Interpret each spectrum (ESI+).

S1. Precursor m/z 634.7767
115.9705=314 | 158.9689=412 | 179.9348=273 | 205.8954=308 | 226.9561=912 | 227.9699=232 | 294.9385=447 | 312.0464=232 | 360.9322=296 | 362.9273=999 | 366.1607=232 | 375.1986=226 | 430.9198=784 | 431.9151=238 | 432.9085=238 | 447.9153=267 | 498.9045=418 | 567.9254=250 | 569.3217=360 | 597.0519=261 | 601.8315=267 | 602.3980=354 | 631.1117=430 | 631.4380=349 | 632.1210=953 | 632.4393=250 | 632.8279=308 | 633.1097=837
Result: Likely inorganic or metal-containing ion. Estimated probability 0.65. Retention time: 9.7 min.

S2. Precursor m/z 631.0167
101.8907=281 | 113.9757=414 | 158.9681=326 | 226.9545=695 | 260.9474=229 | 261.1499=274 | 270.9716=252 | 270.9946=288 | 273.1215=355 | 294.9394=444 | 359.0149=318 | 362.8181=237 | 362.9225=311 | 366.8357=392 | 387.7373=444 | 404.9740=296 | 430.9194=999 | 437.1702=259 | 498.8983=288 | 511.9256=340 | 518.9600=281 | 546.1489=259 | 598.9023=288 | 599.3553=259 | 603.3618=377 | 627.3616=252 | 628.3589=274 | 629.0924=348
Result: Likely inorganic or metal-containing ion. Estimated probability 0.65. Retention time: 9.7 min.

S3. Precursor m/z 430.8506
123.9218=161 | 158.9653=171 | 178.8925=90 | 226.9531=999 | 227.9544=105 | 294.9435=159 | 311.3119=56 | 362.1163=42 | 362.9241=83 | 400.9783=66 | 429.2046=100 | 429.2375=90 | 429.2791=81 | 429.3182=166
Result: Likely inorganic or metal-containing ion. Estimated probability 0.80. Retention time: 9.8 min.

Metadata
Sample origin: Homo sapiens
Acquired on: maXis
Preparation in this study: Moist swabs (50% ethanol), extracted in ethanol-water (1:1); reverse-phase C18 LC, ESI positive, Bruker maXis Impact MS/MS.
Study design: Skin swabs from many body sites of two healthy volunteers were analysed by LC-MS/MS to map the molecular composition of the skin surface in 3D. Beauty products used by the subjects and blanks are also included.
This injection: extract: ethanol-water (1:1); material: skin swab; method: electrospray ionization (positive), C18 reverse phase, maXis Impact; clinical group: healthy
Dataset: 3D molecular analysis of skin surface -man -Woman. MS/MS Data
